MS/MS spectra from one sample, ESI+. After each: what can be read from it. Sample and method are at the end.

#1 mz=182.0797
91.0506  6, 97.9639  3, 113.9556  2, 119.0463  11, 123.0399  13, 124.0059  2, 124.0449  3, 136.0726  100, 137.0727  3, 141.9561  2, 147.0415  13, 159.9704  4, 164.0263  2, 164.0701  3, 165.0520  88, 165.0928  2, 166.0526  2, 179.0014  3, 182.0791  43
Mass differences fit NH3 to 165.0520, H2O + NH3 to 147.0415, CH2O2 to 136.0726. Best ion formula, uncertain: C9H12NO3+. This scan alone may not settle the call. Retention time: 0.4 min.

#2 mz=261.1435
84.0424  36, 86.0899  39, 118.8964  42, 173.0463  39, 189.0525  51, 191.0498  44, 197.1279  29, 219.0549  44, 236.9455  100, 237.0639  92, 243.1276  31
Mass differences fit CH2O2 + H2O to 197.1279. Best ion formula, uncertain: C11H21N2O5+. This scan alone may not settle the call. Retention time: 1.0 min.

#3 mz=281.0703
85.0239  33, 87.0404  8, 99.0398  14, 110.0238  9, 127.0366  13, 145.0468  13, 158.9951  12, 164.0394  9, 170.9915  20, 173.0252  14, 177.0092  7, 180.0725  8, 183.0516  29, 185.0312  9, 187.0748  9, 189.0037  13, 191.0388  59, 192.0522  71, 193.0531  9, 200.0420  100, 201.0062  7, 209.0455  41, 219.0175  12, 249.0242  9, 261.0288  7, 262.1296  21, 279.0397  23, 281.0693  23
Probably not a sample metabolite as such: calcium adduct ion, CaC12H17O5+. Confidence 0.55. Retention time: 0.2 min.

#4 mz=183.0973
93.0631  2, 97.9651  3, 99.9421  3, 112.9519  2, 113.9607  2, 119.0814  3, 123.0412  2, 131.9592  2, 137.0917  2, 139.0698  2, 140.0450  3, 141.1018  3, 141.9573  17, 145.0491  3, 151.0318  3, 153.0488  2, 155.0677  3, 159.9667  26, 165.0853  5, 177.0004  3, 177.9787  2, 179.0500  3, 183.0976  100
Likely inorganic or metal-containing ion. This scan alone may not settle the call. Confidence 0.69. Retention time: 1.4 min.

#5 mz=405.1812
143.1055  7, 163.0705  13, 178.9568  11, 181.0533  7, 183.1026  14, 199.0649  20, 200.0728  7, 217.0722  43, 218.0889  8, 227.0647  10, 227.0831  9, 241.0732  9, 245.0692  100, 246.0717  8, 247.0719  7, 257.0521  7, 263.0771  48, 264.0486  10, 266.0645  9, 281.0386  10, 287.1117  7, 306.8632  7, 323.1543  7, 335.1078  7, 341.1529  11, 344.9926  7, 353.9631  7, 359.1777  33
Best ion formula, uncertain: C24H25N2O4+. This scan alone may not settle the call. Confidence 0.77. Retention time: 1.5 min.

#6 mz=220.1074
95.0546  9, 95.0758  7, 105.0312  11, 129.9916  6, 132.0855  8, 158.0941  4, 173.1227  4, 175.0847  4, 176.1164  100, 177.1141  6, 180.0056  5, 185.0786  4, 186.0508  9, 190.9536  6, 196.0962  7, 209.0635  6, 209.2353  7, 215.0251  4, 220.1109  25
Mass differences fit CO2 to 176.1164. Formula candidates: C11H14N3O2+ (score 0.20, explains 33%). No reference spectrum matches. Retention time: 0.7 min.

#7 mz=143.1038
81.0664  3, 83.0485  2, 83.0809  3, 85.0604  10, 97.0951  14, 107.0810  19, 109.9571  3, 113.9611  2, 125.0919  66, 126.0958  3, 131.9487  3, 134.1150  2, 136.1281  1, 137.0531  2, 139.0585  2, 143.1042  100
Mass differences fit H2O to 125.0919. Best ion formula, uncertain: C6H16NaO2+. This ion alone may not settle the call. Confidence 0.84. Retention time: 1.5 min.

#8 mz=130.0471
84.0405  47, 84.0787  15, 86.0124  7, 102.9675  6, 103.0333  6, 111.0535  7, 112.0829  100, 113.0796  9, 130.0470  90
Mass differences fit CH2O2 to 84.0405. Best ion formula, uncertain: C3H9NNaO3+. This scan alone may not settle the call. Retention time: 0.3 min.

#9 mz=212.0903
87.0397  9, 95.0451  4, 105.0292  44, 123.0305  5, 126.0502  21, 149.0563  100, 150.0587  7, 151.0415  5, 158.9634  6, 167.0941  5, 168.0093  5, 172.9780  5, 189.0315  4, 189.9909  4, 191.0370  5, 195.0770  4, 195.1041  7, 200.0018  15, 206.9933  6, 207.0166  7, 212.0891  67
Likely formula C10H10O4 ([M+NH4]+, ion C10H14NO4+). Some main peaks are unassigned, so the spectrum may be mixed. Retention time: 0.5 min.

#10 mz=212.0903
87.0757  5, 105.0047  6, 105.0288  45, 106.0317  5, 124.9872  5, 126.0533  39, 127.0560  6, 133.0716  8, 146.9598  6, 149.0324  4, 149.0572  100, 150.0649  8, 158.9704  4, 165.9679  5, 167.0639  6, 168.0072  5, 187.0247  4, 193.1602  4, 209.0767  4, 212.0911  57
Best ion formula, uncertain: C10H14NO4+. Some main peaks are unassigned, so the spectrum may be mixed. Retention time: 0.5 min.

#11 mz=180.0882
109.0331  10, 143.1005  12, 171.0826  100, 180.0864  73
The ion is C6H14NO5+. Possibly formed in the source. Some main peaks are unassigned, so the spectrum may be mixed. Retention time: 1.5 min.

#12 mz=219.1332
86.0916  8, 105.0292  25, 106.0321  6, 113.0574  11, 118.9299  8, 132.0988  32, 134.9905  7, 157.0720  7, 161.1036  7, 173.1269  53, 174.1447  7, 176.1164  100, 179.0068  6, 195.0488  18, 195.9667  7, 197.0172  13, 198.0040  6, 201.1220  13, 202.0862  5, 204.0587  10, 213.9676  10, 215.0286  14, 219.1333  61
Mass differences fit H2O to 201.1220, CH2O2 to 173.1269. Assigned ions: 173.1269 C8H17N2O2+, 105.0292 C2H5N2O3+. Best ion formula, uncertain: C9H19N2O4+. Confidence 0.70. Retention time: 0.8 min.
Ranked candidates for C9H18N2O4 [M+H]+: Serylleucine, CC(C)CC(NC(=O)C(N)CO)C(=O)O (0.25) | CC(C)CC(NC(=O)C(O)CN)C(=O)O (0.12) | not listed (0.63)

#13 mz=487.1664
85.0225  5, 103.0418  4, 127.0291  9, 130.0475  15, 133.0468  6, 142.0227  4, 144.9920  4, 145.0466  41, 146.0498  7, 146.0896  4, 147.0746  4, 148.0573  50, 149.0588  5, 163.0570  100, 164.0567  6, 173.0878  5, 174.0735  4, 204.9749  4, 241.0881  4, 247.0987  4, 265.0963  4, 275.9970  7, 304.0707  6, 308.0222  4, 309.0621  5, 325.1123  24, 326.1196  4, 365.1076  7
Mass differences fit C6H10O5 to 325.1123, C12H20O10 to 163.0570. The ion is C18H31O15+. Some main peaks are unassigned, so the spectrum may be mixed. Retention time: 0.3 min.

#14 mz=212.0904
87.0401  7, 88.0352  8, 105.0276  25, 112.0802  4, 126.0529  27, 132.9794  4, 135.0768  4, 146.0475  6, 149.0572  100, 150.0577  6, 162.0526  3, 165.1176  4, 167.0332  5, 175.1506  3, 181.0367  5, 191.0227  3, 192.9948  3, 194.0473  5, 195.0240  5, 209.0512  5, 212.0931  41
Best ion formula, uncertain: C10H14NO4+. Some main peaks are unassigned, so the spectrum may be mixed. Retention time: 0.5 min.

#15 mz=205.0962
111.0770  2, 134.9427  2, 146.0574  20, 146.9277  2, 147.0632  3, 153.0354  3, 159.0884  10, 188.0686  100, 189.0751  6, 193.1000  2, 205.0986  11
Mass differences fit NH3 to 188.0686. Tentatively Tryptophan, NC(Cc1c[nH]c2ccccc12)C(=O)O (C11H12N2O2, [M+H]+). This scan alone may not settle the call. Confidence 0.69. Retention time: 1.3 min.
Ranked candidates for C11H12N2O2 [M+H]+: Tryptophan, NC(Cc1c[nH]c2ccccc12)C(=O)O (0.69) | not listed (0.31)

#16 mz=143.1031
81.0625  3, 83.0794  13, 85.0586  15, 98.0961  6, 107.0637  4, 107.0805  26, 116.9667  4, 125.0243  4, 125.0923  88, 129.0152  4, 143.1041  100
Mass differences fit H2O to 125.0923, 2 H2O to 107.0805. Best ion formula, uncertain: C6H16NaO2+. This ion alone may not settle the call. Confidence 0.73. Retention time: 1.4 min.

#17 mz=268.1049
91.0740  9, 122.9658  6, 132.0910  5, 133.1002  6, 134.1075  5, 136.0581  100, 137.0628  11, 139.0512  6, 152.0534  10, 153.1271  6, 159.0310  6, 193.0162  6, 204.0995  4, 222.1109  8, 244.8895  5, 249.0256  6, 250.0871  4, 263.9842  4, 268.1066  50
By mass alone: 91.0740 C4H11O2+. Formula: undetermined. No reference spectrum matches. Retention time: 0.4 min.

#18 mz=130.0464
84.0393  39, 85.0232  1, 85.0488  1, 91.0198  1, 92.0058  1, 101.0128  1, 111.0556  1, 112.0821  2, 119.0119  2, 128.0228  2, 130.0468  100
The ion is C3H9NNaO3+. This scan alone may not settle the call. Retention time: 0.3 min.

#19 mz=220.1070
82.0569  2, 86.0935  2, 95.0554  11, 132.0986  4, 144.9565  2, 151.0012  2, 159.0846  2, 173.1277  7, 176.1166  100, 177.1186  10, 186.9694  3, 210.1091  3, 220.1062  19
Mass differences fit CO2 to 176.1166. Formula candidates: C11H14N3O2+ (score 0.30, explains 36%). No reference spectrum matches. Retention time: 0.7 min.

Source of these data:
Sample origin: Homo sapiens
MS platform: maXis
Run details: material: skin; clinical group: healthy
Study: DrugMetabolism
Tags: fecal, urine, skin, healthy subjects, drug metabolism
